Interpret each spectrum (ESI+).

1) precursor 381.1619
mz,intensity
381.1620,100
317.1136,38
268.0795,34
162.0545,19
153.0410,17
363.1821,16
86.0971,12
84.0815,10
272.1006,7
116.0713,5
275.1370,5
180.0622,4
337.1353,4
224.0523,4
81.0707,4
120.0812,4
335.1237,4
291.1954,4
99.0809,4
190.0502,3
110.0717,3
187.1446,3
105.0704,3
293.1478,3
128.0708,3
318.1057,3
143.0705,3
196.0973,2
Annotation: C16H26N2NaO7+; most likely C16H26N2O7 as [M+Na]+. No structure assigned. Likely class: Carboxylic acids and derivatives. Another ion of the same compound would help confirm this. Confidence 0.83. Observed at 4.0 min.
Peaks:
- m/z 81.0707 C6H9+
- m/z 84.0815 C5H10N+
- m/z 86.0971 C5H12N+
- m/z 99.0809 C6H11O+
- m/z 105.0704 C8H9+
- m/z 116.0713 C5H10NO2+
- m/z 120.0812 C8H10N+
- m/z 128.0708 C6H10NO2+
- m/z 143.0705 C7H11O3+
- m/z 162.0545 C9H8NO2+
- m/z 187.1446 C9H19N2O2+ (loss of C7H7NaO5)
- m/z 190.0502 C10H8NO3+ (loss of C6H18NNaO4)
- m/z 196.0973 C10H14NO3+ (loss of C6H12NNaO4)
- m/z 268.0795 C10H15NNaO6+ (loss of C6H11NO)
- m/z 272.1006 C11H16N2O6+•
- m/z 275.1370 C13H20N2NaO3+ (loss of C3H6O4)
- m/z 293.1478 C13H22N2NaO4+ (loss of C3H4O3)
- m/z 381.1620 C16H26N2NaO7+ precursor

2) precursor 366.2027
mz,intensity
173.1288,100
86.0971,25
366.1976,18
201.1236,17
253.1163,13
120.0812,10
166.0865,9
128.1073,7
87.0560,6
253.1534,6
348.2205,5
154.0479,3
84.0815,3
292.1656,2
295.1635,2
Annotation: [M+H]+ of C18H27N3O5; a weak lead is Ser-Leu-Phe, CC(C)CC(NC(=O)C(N)CO)C(=O)NC(Cc1ccccc1)C(=O)O or something close to it. Likely class: Polypeptides. Confidence 0.53. Observed at 4.0 min.
Peaks:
- m/z 86.0971 C5H12N+
- m/z 87.0560 C3H7N2O+
- m/z 120.0812 C8H10N+
- m/z 128.1073 C7H14NO+
- m/z 166.0865 C9H12NO2+
- m/z 173.1288 C8H17N2O2+ (loss of C10H11NO3)
- m/z 201.1236 C9H17N2O3+ (loss of C9H11NO2)
Chance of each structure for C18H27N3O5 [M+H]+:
- Ser-Leu-Phe, CC(C)CC(NC(=O)C(N)CO)C(=O)NC(Cc1ccccc1)C(=O)O, p=0.26
- Ser-Ile-Phe, CCC(C)C(NC(=O)C(N)CO)C(=O)NC(Cc1ccccc1)C(=O)O, p=0.07
- none of these, p=0.67

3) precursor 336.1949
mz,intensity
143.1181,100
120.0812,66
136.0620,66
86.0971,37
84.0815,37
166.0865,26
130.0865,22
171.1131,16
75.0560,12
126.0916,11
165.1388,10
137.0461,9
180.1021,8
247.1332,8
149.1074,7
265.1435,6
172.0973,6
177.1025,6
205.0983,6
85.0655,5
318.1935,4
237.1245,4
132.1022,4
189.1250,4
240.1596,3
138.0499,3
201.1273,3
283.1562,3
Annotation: By mass alone: 172.0973 C8H14NO3+, 165.1388 C10H17N2+, 149.1074 C9H13N2+, 143.1181 C7H15N2O+, 136.0620 C5H6N5+, 130.0865 C6H12NO2+, 126.0916 C7H12NO+, 120.0812 C8H10N+, 86.0971 C5H12N+, 85.0655 C5H9O+, 84.0815 C5H10N+, 75.0560 C2H7N2O+. Observed at 4.1 min.

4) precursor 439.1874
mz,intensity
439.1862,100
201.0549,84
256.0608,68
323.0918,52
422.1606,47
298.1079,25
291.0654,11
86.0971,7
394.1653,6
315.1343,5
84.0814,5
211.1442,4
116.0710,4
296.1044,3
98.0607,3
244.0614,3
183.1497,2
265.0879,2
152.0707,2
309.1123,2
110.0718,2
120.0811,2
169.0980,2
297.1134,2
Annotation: C24H27N2O6+; most likely C24H26N2O6 as [M+H]+. No structure assigned. Confidence 0.84. Observed at 4.2 min.
Peaks:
- m/z 84.0814 C5H10N+
- m/z 86.0971 C5H12N+
- m/z 116.0710 C5H10NO2+
- m/z 201.0549 C12H9O3+
- m/z 211.1442 C11H19N2O2+
- m/z 256.0608 C14H10NO4+ (loss of C10H17NO2)
- m/z 291.0654 C18H11O4+ (loss of C6H16N2O2)
- m/z 298.1079 C17H16NO4+ (loss of C7H11NO2)
- m/z 315.1343 C17H19N2O4+ (loss of C7H8O2)
- m/z 323.0918 C19H15O5+ (loss of C5H12N2O)
- m/z 394.1653 C23H24NO5+ (loss of CH3NO)
- m/z 422.1606 C24H24NO6+ (loss of NH3)
- m/z 439.1862 C24H27N2O6+ precursor

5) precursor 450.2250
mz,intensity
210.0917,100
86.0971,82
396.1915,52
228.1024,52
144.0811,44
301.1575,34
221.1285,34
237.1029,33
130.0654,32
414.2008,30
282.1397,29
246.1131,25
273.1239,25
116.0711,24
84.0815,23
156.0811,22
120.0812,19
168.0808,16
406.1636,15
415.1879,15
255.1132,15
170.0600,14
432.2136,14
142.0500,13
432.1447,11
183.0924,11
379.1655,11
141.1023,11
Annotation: Formula candidates: C22H32N3O7+ (score 0.09, explains 91%). Neutral losses: H2O + NH3 to 415.1879. By mass alone: 156.0811 C11H10N+, 144.0811 C10H10N+, 142.0500 C6H8NO3+, 130.0654 C9H8N+, 120.0812 C8H10N+, 116.0711 C5H10NO2+, 86.0971 C5H12N+, 84.0815 C5H10N+. Observed at 4.2 min.

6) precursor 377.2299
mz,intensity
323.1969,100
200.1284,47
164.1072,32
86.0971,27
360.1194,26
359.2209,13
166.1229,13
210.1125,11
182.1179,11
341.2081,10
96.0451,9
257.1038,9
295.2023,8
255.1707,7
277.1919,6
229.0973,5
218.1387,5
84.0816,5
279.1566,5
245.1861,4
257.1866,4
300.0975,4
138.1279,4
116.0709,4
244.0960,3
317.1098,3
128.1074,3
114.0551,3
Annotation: C17H33N2O7+; most likely C17H32N2O7 as [M+H]+. No structure assigned. Confidence 0.85. Observed at 4.3 min.
Peaks:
- m/z 84.0816 C5H10N+
- m/z 86.0971 C5H12N+
- m/z 96.0451 C5H6NO+
- m/z 164.1072 C10H14NO+
- m/z 166.1229 C10H16NO+
- m/z 182.1179 C10H16NO2+ (loss of C7H17NO5)
- m/z 200.1284 C10H18NO3+ (loss of C7H15NO4)
- m/z 218.1387 C10H20NO4+ (loss of C7H13NO3)
- m/z 245.1861 C12H25N2O3+ (loss of C5H8O4)
- m/z 255.1707 C13H23N2O3+ (loss of C4H10O4)
- m/z 257.1866 C13H25N2O3+ (loss of C4H8O4)
- m/z 277.1919 C16H25N2O2+ (loss of CH8O5)
- m/z 279.1566 C11H23N2O6+ (loss of C6H10O)
- m/z 295.2023 C16H27N2O3+ (loss of CH6O4)
- m/z 323.1969 C17H27N2O4+ (loss of 3 H2O)
- m/z 341.2081 C17H29N2O5+ (loss of 2 H2O)

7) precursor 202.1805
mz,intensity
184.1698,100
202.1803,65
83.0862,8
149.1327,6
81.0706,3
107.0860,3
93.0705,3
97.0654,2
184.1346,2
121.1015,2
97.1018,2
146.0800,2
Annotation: [M+H]+ of C11H23NO2; probably 11-aminoundecanoicacid, NCCCCCCCCCCC(=O)O or a near isomer. Likely class: Fatty Acyls. Confidence 0.72. Observed at 4.3 min.
Peaks:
- m/z 83.0862 C6H11+ (loss of C5H13NO2)
- m/z 149.1327 C11H17+ (loss of 2 H2O + NH3)
- m/z 184.1698 C11H22NO+ (loss of H2O)
- m/z 202.1803 C11H24NO2+ precursor
Chance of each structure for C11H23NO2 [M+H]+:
- 11-aminoundecanoicacid, NCCCCCCCCCCC(=O)O, p=0.72
- 11-hydroxyundecanamide, NC(=O)CCCCCCCCCCO, p=0.05
- none of these, p=0.23

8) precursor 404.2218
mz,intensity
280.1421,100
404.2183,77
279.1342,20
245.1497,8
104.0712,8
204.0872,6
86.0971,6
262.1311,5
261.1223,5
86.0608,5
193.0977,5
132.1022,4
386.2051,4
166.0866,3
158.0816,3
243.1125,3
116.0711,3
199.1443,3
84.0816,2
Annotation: By mass alone: 104.0712 C4H10NO2+, 86.0971 C5H12N+, 86.0608 C4H8NO+. Observed at 4.4 min.

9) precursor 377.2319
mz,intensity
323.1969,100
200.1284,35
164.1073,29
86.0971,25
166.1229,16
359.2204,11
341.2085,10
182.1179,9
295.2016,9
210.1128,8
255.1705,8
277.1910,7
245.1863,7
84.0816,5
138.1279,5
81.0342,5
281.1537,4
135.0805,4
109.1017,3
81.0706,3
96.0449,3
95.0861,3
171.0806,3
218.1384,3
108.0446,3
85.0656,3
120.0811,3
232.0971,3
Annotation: By mass alone: 166.1229 C10H16NO+, 164.1073 C10H14NO+, 86.0971 C5H12N+, 84.0816 C5H10N+. Observed at 4.4 min.

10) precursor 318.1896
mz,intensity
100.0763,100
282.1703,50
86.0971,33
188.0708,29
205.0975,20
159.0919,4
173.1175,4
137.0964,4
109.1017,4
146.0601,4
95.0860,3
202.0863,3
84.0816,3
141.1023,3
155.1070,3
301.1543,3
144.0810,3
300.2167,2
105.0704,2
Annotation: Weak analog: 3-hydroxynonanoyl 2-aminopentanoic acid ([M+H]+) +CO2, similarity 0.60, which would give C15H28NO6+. By mass alone: 100.0763 C5H10NO+, 86.0971 C5H12N+. Observed at 4.4 min.

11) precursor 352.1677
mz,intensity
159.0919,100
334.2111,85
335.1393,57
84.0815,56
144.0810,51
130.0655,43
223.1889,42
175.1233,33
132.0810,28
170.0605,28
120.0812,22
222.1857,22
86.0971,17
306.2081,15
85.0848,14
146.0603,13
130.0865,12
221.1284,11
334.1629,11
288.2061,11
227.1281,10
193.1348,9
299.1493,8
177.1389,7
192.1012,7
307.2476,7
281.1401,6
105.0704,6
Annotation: By mass alone: 159.0919 C10H11N2+, 144.0810 C10H10N+, 132.0810 C9H10N+, 130.0865 C6H12NO2+, 130.0655 C9H8N+, 120.0812 C8H10N+, 105.0704 C8H9+, 86.0971 C5H12N+, 84.0815 C5H10N+. Observed at 4.5 min.

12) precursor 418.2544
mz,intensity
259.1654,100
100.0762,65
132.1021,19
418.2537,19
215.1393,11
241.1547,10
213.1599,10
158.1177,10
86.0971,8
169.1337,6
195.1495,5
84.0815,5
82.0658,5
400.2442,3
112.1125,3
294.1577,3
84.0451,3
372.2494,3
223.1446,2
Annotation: Best ion formula, uncertain: C19H36N3O7+. Confidence 0.58. Observed at 4.5 min.
Peaks:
- m/z 82.0658 C5H8N+
- m/z 84.0815 C5H10N+
- m/z 86.0971 C5H12N+
- m/z 100.0762 C5H10NO+
- m/z 132.1021 C6H14NO2+
- m/z 158.1177 C8H16NO2+
- m/z 169.1337 C9H17N2O+
- m/z 195.1495 C11H19N2O+
- m/z 213.1599 C11H21N2O2+
- m/z 215.1393 C10H19N2O3+
- m/z 241.1547 C12H21N2O3+ (loss of C7H15NO4)
- m/z 259.1654 C12H23N2O4+ (loss of C7H13NO3)
- m/z 418.2537 C19H36N3O7+ precursor

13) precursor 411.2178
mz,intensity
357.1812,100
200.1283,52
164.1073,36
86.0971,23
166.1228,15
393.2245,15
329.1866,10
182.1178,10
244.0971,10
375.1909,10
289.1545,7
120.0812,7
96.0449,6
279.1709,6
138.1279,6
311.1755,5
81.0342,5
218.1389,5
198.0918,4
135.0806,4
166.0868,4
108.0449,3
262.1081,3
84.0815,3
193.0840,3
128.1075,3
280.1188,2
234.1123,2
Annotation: By mass alone: 164.1073 C10H14NO+, 138.1279 C9H16N+, 120.0812 C8H10N+, 96.0449 C5H6NO+, 86.0971 C5H12N+. Observed at 4.6 min.

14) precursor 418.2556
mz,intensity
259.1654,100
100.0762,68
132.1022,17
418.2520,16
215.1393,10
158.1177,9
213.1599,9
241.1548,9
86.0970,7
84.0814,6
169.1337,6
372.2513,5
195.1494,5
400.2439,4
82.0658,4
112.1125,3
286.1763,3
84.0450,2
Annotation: Best ion formula, uncertain: C19H36N3O7+. Confidence 0.58. Observed at 4.6 min.
Peaks:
- m/z 84.0814 C5H10N+
- m/z 86.0970 C5H12N+
- m/z 100.0762 C5H10NO+
- m/z 132.1022 C6H14NO2+
- m/z 158.1177 C8H16NO2+
- m/z 169.1337 C9H17N2O+
- m/z 195.1494 C11H19N2O+
- m/z 213.1599 C11H21N2O2+
- m/z 215.1393 C10H19N2O3+
- m/z 241.1548 C12H21N2O3+ (loss of C7H15NO4)
- m/z 259.1654 C12H23N2O4+ (loss of C7H13NO3)
- m/z 372.2513 C18H34N3O5+ (loss of CH2O2)
- m/z 400.2439 C19H34N3O6+ (loss of H2O)
- m/z 418.2520 C19H36N3O7+ precursor

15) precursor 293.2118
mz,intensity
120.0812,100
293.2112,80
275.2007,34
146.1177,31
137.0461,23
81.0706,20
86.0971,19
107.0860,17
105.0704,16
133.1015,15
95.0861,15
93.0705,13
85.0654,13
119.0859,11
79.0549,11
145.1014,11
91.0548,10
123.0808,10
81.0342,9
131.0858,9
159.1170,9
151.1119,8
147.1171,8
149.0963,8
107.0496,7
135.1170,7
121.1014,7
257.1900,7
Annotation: Neutral losses: H2O to 275.2007. By mass alone: 159.1170 C12H15+, 149.0963 C10H13O+, 147.1171 C11H15+, 145.1014 C11H13+, 135.1170 C10H15+, 133.1015 C10H13+, 131.0858 C10H11+, 123.0808 C8H11O+, 121.1014 C9H13+, 119.0859 C9H11+, 107.0860 C8H11+, 107.0496 C7H7O+, 105.0704 C8H9+, 95.0861 C7H11+, 93.0705 C7H9+, 91.0548 C7H7+, 86.0971 C5H12N+, 85.0654 C5H9O+, 81.0706 C6H9+, 81.0342 C5H5O+, 79.0549 C6H7+. Observed at 4.7 min.

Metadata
Sample origin: Mus musculus
Mass spectrometer: Q Exactive
Preparation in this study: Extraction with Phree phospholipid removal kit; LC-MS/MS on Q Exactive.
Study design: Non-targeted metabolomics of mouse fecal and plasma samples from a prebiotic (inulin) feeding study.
Extract: Phree phospholipid removal kit
Material: feces
Treatment: inulin prebiotic
Study: Plasma and Fecal Samples
